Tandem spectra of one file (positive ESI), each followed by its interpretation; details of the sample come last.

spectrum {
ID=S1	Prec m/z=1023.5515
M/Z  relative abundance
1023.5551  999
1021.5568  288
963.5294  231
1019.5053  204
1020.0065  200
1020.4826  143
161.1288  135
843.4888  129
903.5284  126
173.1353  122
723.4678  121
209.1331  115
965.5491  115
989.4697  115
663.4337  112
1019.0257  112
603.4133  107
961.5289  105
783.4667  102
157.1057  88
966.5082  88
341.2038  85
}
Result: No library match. Formula: undetermined. Mass differences fit C2H4O2 to 963.5294, C6H12O6 to 843.4888. Eluted at 418 s.

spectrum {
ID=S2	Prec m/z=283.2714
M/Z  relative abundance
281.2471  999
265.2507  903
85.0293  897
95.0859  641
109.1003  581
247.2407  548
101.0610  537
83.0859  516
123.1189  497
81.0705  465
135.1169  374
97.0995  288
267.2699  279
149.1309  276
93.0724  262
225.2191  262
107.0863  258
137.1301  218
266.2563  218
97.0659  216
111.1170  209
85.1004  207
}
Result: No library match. Formula: undetermined. By mass alone: 83.0859 C6H11+, 81.0705 C6H9+. Eluted at 422 s.

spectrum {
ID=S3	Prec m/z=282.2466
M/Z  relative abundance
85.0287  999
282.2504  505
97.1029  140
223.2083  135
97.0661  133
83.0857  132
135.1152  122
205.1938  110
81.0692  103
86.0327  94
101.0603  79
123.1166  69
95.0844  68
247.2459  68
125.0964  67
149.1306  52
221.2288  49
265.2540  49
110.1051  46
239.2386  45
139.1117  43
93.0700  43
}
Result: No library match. Formula: undetermined. By mass alone: 81.0692 C6H9+. Eluted at 432 s.

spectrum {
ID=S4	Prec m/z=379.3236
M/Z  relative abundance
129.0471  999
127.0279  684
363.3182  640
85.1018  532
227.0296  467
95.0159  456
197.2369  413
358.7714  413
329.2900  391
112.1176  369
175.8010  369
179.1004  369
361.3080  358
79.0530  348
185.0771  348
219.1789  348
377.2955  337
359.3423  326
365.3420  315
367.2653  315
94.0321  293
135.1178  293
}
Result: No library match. Formula: undetermined. By mass alone: 85.1018 C6H13+. Eluted at 438 s.

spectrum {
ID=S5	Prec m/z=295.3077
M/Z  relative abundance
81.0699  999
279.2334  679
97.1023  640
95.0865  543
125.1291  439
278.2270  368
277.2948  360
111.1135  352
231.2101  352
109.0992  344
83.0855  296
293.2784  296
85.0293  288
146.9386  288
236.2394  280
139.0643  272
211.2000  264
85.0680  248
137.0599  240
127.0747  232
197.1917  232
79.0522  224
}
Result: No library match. Formula: undetermined. By mass alone: 83.0855 C6H11+, 81.0699 C6H9+. Eluted at 439 s.

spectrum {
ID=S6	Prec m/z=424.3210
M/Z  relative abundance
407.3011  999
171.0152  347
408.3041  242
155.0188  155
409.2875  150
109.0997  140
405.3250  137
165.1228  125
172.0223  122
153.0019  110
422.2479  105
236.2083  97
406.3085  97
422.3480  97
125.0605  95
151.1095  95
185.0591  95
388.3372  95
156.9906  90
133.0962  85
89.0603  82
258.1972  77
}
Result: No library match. Formula: undetermined. By mass alone: 165.1228 C6H17N2O3+, 133.0962 C5H13N2O2+, 89.0603 C4H9O2+. Eluted at 439 s.

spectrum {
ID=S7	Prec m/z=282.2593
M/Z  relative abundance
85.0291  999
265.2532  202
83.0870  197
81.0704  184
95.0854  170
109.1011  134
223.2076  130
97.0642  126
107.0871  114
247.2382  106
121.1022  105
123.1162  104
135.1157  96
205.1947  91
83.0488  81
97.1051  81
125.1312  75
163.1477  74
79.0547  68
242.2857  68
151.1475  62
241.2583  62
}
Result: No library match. Formula: undetermined. By mass alone: 81.0704 C6H9+, 79.0547 C6H7+. Eluted at 441 s.

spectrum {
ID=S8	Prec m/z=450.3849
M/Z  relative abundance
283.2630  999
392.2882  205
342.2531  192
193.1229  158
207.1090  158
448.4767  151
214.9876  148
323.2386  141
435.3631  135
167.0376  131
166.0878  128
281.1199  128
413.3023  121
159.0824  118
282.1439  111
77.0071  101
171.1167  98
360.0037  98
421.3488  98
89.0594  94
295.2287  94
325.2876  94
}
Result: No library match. Formula: undetermined. By mass alone: 171.1167 C13H15+, 89.0594 C4H9O2+. Eluted at 449 s.

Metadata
MS platform: maXis
Study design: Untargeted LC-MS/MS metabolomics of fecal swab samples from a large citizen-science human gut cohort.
Run details: run type: blank
Dataset: AmericanGut3K dataset
